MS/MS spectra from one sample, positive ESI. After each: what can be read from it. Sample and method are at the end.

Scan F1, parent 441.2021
69.0703 4 C5H9+
70.0655 9 C4H8N+
81.0338 8 C5H5O+
81.0701 4 C6H9+
84.0809 5 C5H10N+
86.0966 9 C5H12N+
93.0702 4 C7H9+
105.0702 5 C8H9+
109.1015 4
116.0710 5 C5H10NO2+
119.0859 5 C9H11+
126.0916 4
131.0858 6 C10H11+
133.1016 4 C10H13+
135.1169 5 C10H15+
137.0598 4 C8H9O2+
143.0858 5 C11H11+
145.0288 13 C9H5O2+
145.1013 6 C11H13+
149.0964 6 C10H13O+
157.1017 4
159.1169 6 C12H15+
177.0550 100 C10H9O3+
178.0584 9
187.0764 4 C12H11O2+
187.1132 4
227.1427 5 C16H19O+
247.1446 4
248.1281 5 C14H18NO3+ loss of C10H11NO3
265.1552 35 C14H21N2O3+ loss of C10H8O3
273.1489 7 C17H21O3+ loss of C7H8N2O3
317.1143 4
351.2328 4
371.2581 21
387.2528 5
389.2695 8
Interpretation: Likely Diferuloyl putrescine, COc1cc(C=CC(=O)NCCCCNC(=O)C=Cc2ccc(O)c(OC)c2)ccc1O or a close isomer (C24H28N2O6, [M+H]+). Retention time: 206 s.
Chance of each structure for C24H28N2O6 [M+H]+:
- Diferuloyl putrescine, COc1cc(C=CC(=O)NCCCCNC(=O)C=Cc2ccc(O)c(OC)c2)ccc1O (0.34)
- COc1ccc(C=CC(=O)NCCCCNC(=O)C=Cc2ccc(OC)c(O)c2)cc1O (0.04)
- COc1cc(C=CC(=O)N(CCCCN)C(=O)C=Cc2ccc(O)c(OC)c2)ccc1O (0.03)
- not listed (0.59)

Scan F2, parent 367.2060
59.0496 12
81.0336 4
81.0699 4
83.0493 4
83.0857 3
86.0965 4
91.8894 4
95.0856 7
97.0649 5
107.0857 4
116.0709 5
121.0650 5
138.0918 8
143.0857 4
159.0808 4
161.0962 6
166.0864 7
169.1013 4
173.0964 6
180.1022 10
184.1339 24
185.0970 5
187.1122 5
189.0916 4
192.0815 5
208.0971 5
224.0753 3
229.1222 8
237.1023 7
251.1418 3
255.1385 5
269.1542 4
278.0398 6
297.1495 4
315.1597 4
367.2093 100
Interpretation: Low-mass fragments fit 169.1013 C13H13+, 143.0857 C11H11+, 138.0918 C8H12NO+, 121.0650 C8H9O+, 116.0709 C5H10NO2+, 107.0857 C8H11+, 97.0649 C6H9O+, 95.0856 C7H11+, 86.0965 C5H12N+, 83.0857 C6H11+, 83.0493 C5H7O+, 81.0699 C6H9+, 81.0336 C5H5O+, 59.0496 C3H7O+. Commonly read as 86.0965 (leucine or isoleucine immonium), though other structures fit. Retention time: 206 s.

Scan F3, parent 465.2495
70.0655 6 C4H8N+
81.0337 6 C5H5O+
81.0701 6 C6H9+
86.0965 9 C5H12N+
98.9842 8
109.1014 6 C8H13+
116.0709 8 C5H10NO2+
123.0443 10 C7H7O2+
143.0858 8 C11H11+
145.1018 10 C11H13+
157.1015 9 C12H13+
166.0864 6 C9H12NO2+
167.0857 7 C13H11+
169.1015 8 C13H13+
173.0965 8 C12H13O+
175.1122 6 C12H15O+
180.1023 12 C10H14NO2+
183.1174 13 C14H15+
185.0965 100 C13H13O+
186.1000 17
209.0967 11 C15H13O+
211.1125 28 C15H15O+
213.1276 10 C15H17O+
225.1273 37 C16H17O+
226.1314 7
227.1067 9 C15H15O2+
235.1120 40 C17H15O+
236.1152 11
239.1434 9 C17H19O+
253.1225 6 C17H17O2+
277.1228 7 C19H17O2+ loss of C7H16N4O2
295.1334 33 C19H19O3+ loss of C7H14N4O
296.1367 7
313.1441 7 C19H21O4+ loss of C7H12N4
331.1541 6
394.2557 7
Interpretation: Tentatively CCC(C)C(NC(=O)C(Cc1c[nH]c2ccccc12)NC(=O)C(N)Cc1ccccc1)C(=O)O or a related isomer (C26H32N4O4, [M+H]+). A better scan would help confirm this. Retention time: 206 s.
Chance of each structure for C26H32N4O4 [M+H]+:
- CCC(C)C(NC(=O)C(Cc1c[nH]c2ccccc12)NC(=O)C(N)Cc1ccccc1)C(=O)O (0.06)
- CC(C)CC(NC(=O)C(Cc1c[nH]c2ccccc12)NC(=O)C(N)Cc1ccccc1)C(=O)O (0.04)
- not listed (0.90)

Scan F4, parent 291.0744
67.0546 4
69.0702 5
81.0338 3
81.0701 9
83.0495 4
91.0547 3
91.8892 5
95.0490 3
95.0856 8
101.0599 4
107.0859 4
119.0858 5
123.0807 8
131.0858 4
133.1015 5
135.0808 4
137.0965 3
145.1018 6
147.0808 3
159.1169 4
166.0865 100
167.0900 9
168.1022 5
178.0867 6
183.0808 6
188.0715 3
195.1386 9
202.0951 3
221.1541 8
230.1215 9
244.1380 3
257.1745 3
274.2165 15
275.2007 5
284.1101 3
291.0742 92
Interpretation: Composition C15H12N2NaO3+; not identified further. This ion alone may not settle the call. Retention time: 207 s.

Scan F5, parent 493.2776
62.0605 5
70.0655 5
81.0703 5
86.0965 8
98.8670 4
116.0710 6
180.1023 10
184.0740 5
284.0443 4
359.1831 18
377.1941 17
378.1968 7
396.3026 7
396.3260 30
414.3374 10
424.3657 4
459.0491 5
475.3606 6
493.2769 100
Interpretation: Low-mass fragments fit 116.0710 C5H10NO2+, 86.0965 C5H12N+, 81.0703 C6H9+, 70.0655 C4H8N+, 62.0605 C2H8NO+. Commonly read as 70.0655 (proline immonium), though other structures fit. Retention time: 207 s.

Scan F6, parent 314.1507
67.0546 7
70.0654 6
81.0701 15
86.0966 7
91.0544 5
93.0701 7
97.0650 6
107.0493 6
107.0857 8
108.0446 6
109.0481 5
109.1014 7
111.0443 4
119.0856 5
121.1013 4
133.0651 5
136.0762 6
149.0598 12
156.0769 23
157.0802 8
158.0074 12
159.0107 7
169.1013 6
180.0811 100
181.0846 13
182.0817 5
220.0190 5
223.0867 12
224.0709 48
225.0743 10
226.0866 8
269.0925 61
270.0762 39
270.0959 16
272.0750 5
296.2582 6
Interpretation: Mass differences fit C2H7N to 269.0925, C3H9NO2 to 223.0867. Low-mass fragments fit 169.1013 C13H13+, 156.0769 C6H10N3O2+, 136.0762 C8H10NO+, 109.1014 C8H13+, 108.0446 C6H6NO+, 107.0857 C8H11+, 107.0493 C7H7O+, 97.0650 C6H9O+, 93.0701 C7H9+, 86.0966 C5H12N+, 81.0701 C6H9+, 70.0654 C4H8N+, 67.0546 C5H7+. Retention time: 207 s.

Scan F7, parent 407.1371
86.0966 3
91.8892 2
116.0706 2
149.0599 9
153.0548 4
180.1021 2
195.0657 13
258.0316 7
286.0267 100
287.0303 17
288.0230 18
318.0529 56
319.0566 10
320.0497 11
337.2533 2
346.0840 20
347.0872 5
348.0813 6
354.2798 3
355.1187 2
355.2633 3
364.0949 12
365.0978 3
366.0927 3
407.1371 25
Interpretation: Likely Amlodipine metabolite M9, CCOC(=O)c1c(COCCN)nc(C)c(C(=O)OC)c1-c1ccccc1Cl (C20H23ClN2O5, [M+H]+). Some main peaks are unassigned, so the spectrum may be mixed. Retention time: 208 s.

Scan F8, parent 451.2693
79.0545 20 C6H7+
81.0701 21 C6H9+
95.0855 26 C7H11+
99.0806 21 C6H11O+
107.0855 13 C8H11+
110.0715 75
131.0859 23 C10H11+
143.0858 20 C11H11+
145.1017 18 C11H13+
155.0856 22 C12H11+
156.0769 32
157.1015 31 C12H13+
169.1016 51 C13H13+
171.1170 53 C13H15+
173.0965 19 C12H13O+
173.1328 29 C13H17+
175.1121 23 C12H15O+
180.1022 14
189.1278 24 C13H17O+
191.1438 18 C13H19O+
195.1177 21 C15H15+
197.1331 100 C15H17+
199.1489 33 C15H19+
213.1275 15 C15H17O+
213.1641 15 C16H21+
215.1432 73 C15H19O+
221.1325 25 C17H17+
223.1484 85 C17H19+
241.1589 62 C17H21O+
247.1484 35 C19H19+
255.1747 18 C18H23O+ loss of C7H16O6
265.1591 48
283.1696 51
301.1798 72 C19H25O3+ loss of C6H14O4
406.3057 17
432.3381 23
Interpretation: Ion formula probably C25H39O7+. Retention time: 209 s.

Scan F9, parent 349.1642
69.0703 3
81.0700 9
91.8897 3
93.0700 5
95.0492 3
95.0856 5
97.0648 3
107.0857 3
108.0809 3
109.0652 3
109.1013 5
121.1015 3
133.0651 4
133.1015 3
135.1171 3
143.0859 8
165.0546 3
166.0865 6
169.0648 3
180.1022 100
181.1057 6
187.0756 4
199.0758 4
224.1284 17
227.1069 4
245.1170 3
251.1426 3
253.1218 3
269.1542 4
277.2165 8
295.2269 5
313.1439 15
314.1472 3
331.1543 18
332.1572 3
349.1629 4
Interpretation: Mass differences fit H2O to 331.1543, 2 H2O to 313.1439. Low-mass fragments fit 166.0865 C9H12NO2+, 143.0859 C11H11+, 109.1013 C8H13+, 95.0856 C7H11+, 81.0700 C6H9+. Retention time: 211 s.

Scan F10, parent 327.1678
57.0340 2 C3H5O+
70.0654 2 C4H8N+
81.0701 3 C6H9+
86.0965 2 C5H12N+
89.0598 3
91.0542 2 C7H7+
91.8890 3
95.0855 4 C7H11+
99.0804 3 C6H11O+
105.0700 3 C8H9+
107.0857 2 C8H11+
109.0651 3 C7H9O+
109.1013 2 C8H13+
121.0649 2 C8H9O+
121.1014 3 C9H13+
123.0806 5 C8H11O+
125.0965 3 C8H13O+
131.0859 2 C10H11+ loss of C7H13N2NaO3
133.1014 3 C10H13+ loss of C7H11N2NaO3
137.0965 2 C9H13O+ loss of C8H11N2NaO2
145.1017 3 C11H13+ loss of C6H11N2NaO3
147.0659 3
149.0961 3 C10H13O+ loss of C7H11N2NaO2
159.1169 3 C12H15+ loss of C5H9N2NaO3
173.1330 3 C13H17+ loss of C4H7N2NaO3
177.0907 2 C11H13O2+ loss of C6H11N2NaO
184.0747 2
202.0844 46 C10H13NNaO2+ loss of C7H11NO
203.0877 5
211.1442 3 C11H19N2O2+ loss of C6H5NaO
243.0876 4
273.1849 5
288.1212 2
291.1955 25
292.1991 3
327.1678 100 C17H24N2NaO3+ (precursor)
Interpretation: Ion formula probably C17H24N2NaO3+. This ion alone may not settle the call. Retention time: 212 s.

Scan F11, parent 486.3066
79.0544 16 C6H7+
86.0965 15
105.0701 13 C8H9+
123.0443 20 C7H7O2+
143.0860 21 C11H11+
157.1014 18 C12H13+
159.1169 19 C12H15+
168.1024 32 C9H14NO2+
169.1012 95 C13H13+
171.1171 80 C13H15+
172.1205 14
175.1122 14 C12H15O+
180.1024 15 C10H14NO2+
185.0966 18 C13H13O+
185.1329 35 C14H17+
187.1121 52 C13H15O+
189.1281 32 C13H17O+
195.1174 85 C15H15+
197.1333 47 C15H17+
211.1485 36 C16H19+
213.1278 28 C15H17O+
215.1433 16 C15H19O+
221.1324 61 C17H17+
222.1363 19
229.1589 49 C16H21O+
235.1481 26 C18H19+
239.1428 61 C17H19O+
245.1326 15 C19H17+
253.1589 25 C18H21O+
257.1533 19 C17H21O2+
263.1432 63 C19H19O+
281.1537 73
299.1642 100
300.1685 19
317.1751 65
318.1787 24
Interpretation: Composition C25H44NO8+; not identified further. Retention time: 213 s.

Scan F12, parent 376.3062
55.0548 7 C4H7+
62.0605 100 C2H8NO+
67.0546 9 C5H7+
69.0703 14 C5H9+
71.0495 7 C4H7O+
81.0338 6 C5H5O+
81.0701 24 C6H9+
85.0287 7 C4H5O2+
86.0602 9 C4H8NO+
93.0700 14 C7H9+
95.0491 8 C6H7O+
95.0856 25 C7H11+
99.0442 7 C5H7O2+
105.0701 7 C8H9+
107.0858 6 C8H11+
109.1014 16 C8H13+
115.0757 8 C6H11O2+
119.0859 10 C9H11+
121.1015 15 C9H13+
123.0809 7 C8H11O+
123.1169 9 C9H15+
135.0810 10 C9H11O+
135.1171 9 C10H15+
157.0607 6
173.1328 11 C13H17+
219.1379 8
219.1750 8
237.1484 7
255.1594 14
301.1652 9
322.2742 50 C20H36NO2+ loss of 3 H2O
323.1853 7
323.2602 8
323.2776 17
340.2852 23 C20H38NO3+ loss of 2 H2O
343.1758 9
Interpretation: Likely formula C20H41NO5 ([M+H]+, ion C20H42NO5+). Retention time: 215 s.
Chance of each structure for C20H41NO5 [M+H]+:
- O=C(CCCCCCCC(O)C(O)CCCCCCCCO)NCCO (in silico) (0.09)
- CCCCCCC(O)CC(O)C(O)CCCCCCCC(=O)NCCO (in silico) (0.04)
- not listed (0.87)

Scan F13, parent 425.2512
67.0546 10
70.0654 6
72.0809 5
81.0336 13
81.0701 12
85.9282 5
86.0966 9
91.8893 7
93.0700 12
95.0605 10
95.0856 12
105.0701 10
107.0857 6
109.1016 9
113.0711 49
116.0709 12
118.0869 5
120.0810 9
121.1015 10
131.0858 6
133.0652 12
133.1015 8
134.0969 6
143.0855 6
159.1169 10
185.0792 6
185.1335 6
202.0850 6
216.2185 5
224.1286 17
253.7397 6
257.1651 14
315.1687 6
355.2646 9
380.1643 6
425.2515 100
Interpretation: Low-mass fragments fit 159.1169 C12H15+, 143.0855 C11H11+, 134.0969 C9H12N+, 133.1015 C10H13+, 131.0858 C10H11+, 121.1015 C9H13+, 120.0810 C8H10N+, 118.0869 C5H12NO2+, 116.0709 C5H10NO2+, 113.0711 C5H9N2O+, 109.1016 C8H13+, 107.0857 C8H11+, 105.0701 C8H9+, 95.0856 C7H11+, 95.0605 C5H7N2+, 93.0700 C7H9+, 86.0966 C5H12N+, 81.0701 C6H9+, 81.0336 C5H5O+, 72.0809 C4H10N+, 70.0654 C4H8N+, 67.0546 C5H7+. Commonly read as 120.0810 (phenylalanine immonium), 86.0966 (leucine or isoleucine immonium), though other structures fit. Formula candidates: C19H33N6O5+, score 0.39. Retention time: 216 s.

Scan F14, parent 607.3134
124.0762 8 C7H10NO+
180.1023 100 C10H14NO2+
181.1057 4
182.0817 2
301.1550 9 C17H21N2O3+
303.1707 42 C17H23N2O3+
304.1741 3
315.1343 6 C17H19N2O4+
317.1500 42 C17H21N2O4+
318.1536 6
Interpretation: Ion formula probably C33H43N4O7+. Likely class: Tetrapyrroles and derivatives. Retention time: 217 s.

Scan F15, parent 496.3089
55.0549 2
70.0655 8 C4H8N+
81.0701 3
86.0966 2
91.8885 4
95.0855 2
105.0698 3
107.0859 3
109.1013 3
114.0919 3
121.1016 2
126.1281 4
145.1017 3
147.1171 4 C11H15+
161.1327 16 C12H17+
255.2113 8 C19H27+
256.2147 3
259.0844 100
260.0070 2
260.0879 68 C15H16O2S+•
261.0904 7
273.2226 2
329.6519 2
380.3314 7
381.3351 4
398.3419 45 C27H44NO+ loss of H2O4S
398.3678 3
399.3457 17
416.3531 30 C27H46NO2+ loss of SO3
417.3555 8
419.5076 2
431.6590 2
496.3094 42 C27H46NO5S+ (precursor)
Interpretation: Likely formula C27H45NO5S ([M+H]+, ion C27H46NO5S+). A better scan would help confirm this. Retention time: 218 s.
Chance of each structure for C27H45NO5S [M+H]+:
- CC1CCC2(NC1)OC1CC3C4CCC5CC(OS(=O)(=O)O)CCC5(C)C4CCC3(C)C1C2C (in silico) (0.17)
- not listed (0.83)

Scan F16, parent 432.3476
84.0809 4
95.0858 2
112.0759 20 C6H10NO+
121.1017 2
161.1328 4
255.2112 2
273.2216 8 C19H29O+ loss of C8H17NO2
390.3015 3
414.3368 100 C27H44NO2+ loss of H2O
415.3403 31
416.3454 3
432.3473 12 C27H46NO3+ (precursor)
Interpretation: Tentatively CC1CNC2C(C)C3C(CC4C5CCC6CC(O)CCC6(C)C5CCC43C)OC2(O)C1 or a related isomer (C27H45NO3, [M+H]+). Likely class: Steroids and steroid derivatives. Retention time: 218 s.
Chance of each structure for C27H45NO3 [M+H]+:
- CC1CNC2C(C)C3C(CC4C5CCC6CC(O)CCC6(C)C5CCC43C)OC2(O)C1 (0.35)
- CC1CNC2(CC1O)OC1CC3C4CCC5CC(O)CCC5(C)C4CCC3(C)C1C2C (0.06)
- Peimine, CC1CCC2N(C1)CC1C3CC4C(CC(O)C5CC(O)CCC54C)C3CCC1C2(C)O (0.03)
- not listed (0.56)
